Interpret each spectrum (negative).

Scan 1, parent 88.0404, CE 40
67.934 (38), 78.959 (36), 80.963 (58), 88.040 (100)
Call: Best ion formula, uncertain: C3H6NO2-. Much of the strong signal is not assigned to this ion. The spectrum may be mixed. RT 903 s.

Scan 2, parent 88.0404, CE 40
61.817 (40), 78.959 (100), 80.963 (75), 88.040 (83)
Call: Ion C3H6NO2-, likely [M-H]- of C3H7NO2; structure open. Much of the strong signal is not assigned to this ion. The spectrum may be mixed. RT 891 s.

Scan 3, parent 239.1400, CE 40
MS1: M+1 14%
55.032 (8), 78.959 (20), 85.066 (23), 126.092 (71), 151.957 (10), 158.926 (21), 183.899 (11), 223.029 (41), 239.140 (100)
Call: Best ion formula, uncertain: C12H19N2O3-. RT 908 s.

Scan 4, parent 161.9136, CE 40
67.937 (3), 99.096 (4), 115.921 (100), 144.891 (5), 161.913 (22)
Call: Reads as inorganic or metal-containing ion. Confidence 0.65. RT 900 s.

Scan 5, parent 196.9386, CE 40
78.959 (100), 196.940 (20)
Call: [M+Na-2H]- of CH6O6P2, probably Medronic acid, O=P(O)(O)CP(=O)(O)O. Likely class: Organic phosphonic acids and derivatives. This ion alone may not settle the call. Confidence 0.75. RT 909 s.
Peak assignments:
- 78.959 O3P- metaphosphate
- 196.940 CH4NaO6P2- precursor

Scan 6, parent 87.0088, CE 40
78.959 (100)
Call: Best ion formula, uncertain: C3H3O3-. Much of the strong signal is not assigned to this ion. The spectrum may be mixed. RT 907 s.

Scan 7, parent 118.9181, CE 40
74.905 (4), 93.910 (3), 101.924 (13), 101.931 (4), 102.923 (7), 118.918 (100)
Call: Reads as inorganic or metal-containing ion. Confidence 0.65. The spectrum may be mixed. RT 902 s.

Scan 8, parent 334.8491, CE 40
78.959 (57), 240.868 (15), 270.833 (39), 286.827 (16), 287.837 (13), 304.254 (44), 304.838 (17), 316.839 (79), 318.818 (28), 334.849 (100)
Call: Reads as inorganic or metal-containing ion. Confidence 0.80. RT 890 s.

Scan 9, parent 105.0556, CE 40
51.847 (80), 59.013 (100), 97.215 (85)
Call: Best ion formula, uncertain: C4H9O3-. This ion alone may not settle the call. Much of the strong signal is not assigned to this ion. RT 892 s.

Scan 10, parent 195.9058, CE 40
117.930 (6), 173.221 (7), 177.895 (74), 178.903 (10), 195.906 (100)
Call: Reads as inorganic or metal-containing ion. Confidence 0.80. RT 910 s.

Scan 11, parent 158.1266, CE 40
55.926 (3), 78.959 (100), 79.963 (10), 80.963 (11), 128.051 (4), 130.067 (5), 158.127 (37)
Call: Best ion formula, uncertain: C9H17O2-. The selected precursor is its M+1 isotope peak. The spectrum may be mixed. RT 897 s.

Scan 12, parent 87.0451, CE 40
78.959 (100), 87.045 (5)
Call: Best ion formula, uncertain: C4H7O2-. Much of the strong signal is not assigned to this ion. The spectrum may be mixed. RT 904 s.

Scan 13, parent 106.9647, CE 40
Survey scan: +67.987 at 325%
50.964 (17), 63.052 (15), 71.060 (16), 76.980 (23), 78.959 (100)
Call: Reads as inorganic or metal-containing ion. Confidence 0.65. RT 906 s.

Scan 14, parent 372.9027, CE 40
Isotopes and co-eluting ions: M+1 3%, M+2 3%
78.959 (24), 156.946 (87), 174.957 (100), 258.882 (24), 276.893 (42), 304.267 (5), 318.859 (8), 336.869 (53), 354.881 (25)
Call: Reads as inorganic or metal-containing ion. Confidence 0.80. RT 906 s.

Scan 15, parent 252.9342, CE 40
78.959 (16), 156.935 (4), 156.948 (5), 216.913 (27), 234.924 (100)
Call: Reads as inorganic or metal-containing ion. Confidence 0.80. RT 892 s.

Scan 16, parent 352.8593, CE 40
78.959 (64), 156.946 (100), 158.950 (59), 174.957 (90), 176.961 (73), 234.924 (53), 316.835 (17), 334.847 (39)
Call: Reads as inorganic or metal-containing ion. Confidence 0.65. The spectrum may be mixed. RT 897 s.

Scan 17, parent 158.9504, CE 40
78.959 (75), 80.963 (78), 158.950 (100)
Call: Reads as inorganic or metal-containing ion. Confidence 0.80. RT 907 s.

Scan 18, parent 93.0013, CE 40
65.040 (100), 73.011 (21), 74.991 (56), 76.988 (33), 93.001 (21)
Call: Best ion formula, uncertain: C2H5O2S-. This ion alone may not settle the call. The spectrum may be mixed. RT 904 s.

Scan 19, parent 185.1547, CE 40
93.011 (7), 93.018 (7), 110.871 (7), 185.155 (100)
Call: The ion is C11H21O2-. RT 905 s.

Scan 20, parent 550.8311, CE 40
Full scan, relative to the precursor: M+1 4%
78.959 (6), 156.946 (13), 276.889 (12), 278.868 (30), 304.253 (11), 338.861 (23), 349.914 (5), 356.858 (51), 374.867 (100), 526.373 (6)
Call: Reads as inorganic or metal-containing ion. Confidence 0.80. RT 897 s.

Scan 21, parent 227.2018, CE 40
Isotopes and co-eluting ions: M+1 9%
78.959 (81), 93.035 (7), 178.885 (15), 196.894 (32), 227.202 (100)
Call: Best ion formula, uncertain: C14H27O2-. Much of the strong signal is not assigned to this ion. RT 911 s.

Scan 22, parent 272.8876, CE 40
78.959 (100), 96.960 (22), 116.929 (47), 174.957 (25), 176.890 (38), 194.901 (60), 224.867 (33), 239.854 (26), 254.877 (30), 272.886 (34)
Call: Reads as inorganic or metal-containing ion. Confidence 0.80. RT 911 s.

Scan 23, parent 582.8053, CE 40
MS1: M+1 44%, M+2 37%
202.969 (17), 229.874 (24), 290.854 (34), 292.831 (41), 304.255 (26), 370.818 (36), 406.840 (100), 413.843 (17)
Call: Reads as inorganic or metal-containing ion. Confidence 0.80. RT 903 s.

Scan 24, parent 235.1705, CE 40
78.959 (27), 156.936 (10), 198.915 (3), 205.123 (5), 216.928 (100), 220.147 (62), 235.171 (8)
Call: The ion is C15H23O2-. The spectrum may be mixed. RT 911 s.

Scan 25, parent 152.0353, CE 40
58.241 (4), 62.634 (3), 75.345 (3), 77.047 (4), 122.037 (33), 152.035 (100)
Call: The ion is C7H6NO3-. A better scan would help confirm this. RT 909 s.

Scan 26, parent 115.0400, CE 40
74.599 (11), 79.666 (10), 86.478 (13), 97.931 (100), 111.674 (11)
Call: The ion is C5H7O3-. A better scan would help confirm this. The spectrum may be mixed. RT 908 s.

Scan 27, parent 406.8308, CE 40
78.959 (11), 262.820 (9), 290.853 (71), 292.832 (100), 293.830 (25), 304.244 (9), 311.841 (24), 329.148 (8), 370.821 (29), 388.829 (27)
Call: Reads as inorganic or metal-containing ion. Confidence 0.80. The spectrum may be mixed. RT 908 s.

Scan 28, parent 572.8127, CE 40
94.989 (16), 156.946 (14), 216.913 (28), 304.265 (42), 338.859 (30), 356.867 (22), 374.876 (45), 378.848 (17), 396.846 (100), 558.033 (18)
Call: Reads as inorganic or metal-containing ion. Confidence 0.80. RT 907 s.

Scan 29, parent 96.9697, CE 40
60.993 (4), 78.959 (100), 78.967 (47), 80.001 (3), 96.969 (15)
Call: Reads as inorganic or metal-containing ion. Confidence 0.65. RT 906 s.

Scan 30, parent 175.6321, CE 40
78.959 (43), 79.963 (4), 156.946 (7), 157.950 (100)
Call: Reads as inorganic or metal-containing ion. Confidence 0.80. The spectrum may be mixed. RT 905 s.

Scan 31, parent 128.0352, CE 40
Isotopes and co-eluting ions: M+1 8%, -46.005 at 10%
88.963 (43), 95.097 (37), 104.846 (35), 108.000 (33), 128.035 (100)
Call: Best ion formula, uncertain: C5H6NO3-. Much of the strong signal is not assigned to this ion. RT 899 s.

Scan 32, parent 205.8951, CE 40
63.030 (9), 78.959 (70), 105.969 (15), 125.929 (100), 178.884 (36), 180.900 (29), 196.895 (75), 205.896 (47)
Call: Reads as inorganic or metal-containing ion. Confidence 0.80. RT 909 s.

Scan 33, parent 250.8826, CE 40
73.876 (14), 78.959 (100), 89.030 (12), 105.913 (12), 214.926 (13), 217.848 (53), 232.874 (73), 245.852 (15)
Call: Reads as inorganic or metal-containing ion. Confidence 0.80. RT 902 s.

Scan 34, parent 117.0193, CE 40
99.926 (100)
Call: Best ion formula, uncertain: C4H5O4-. The spectrum may be mixed. RT 901 s.

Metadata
Mass spectrometer: Thermo Q Exactive HF-X Orbitrap
Preparation in this study: Serum extracted with 10 volumes ice-cold 80% methanol with 13C6-hippuric acid internal standard; HILIC (SeQuant ZIC-pHILIC) LC-MS on Q Exactive HF-X, full MS with polarity switching; pooled QC with data-dependent MS/MS.
Method: negative ion data-dependent MS/MS
Run type: pooled QC
This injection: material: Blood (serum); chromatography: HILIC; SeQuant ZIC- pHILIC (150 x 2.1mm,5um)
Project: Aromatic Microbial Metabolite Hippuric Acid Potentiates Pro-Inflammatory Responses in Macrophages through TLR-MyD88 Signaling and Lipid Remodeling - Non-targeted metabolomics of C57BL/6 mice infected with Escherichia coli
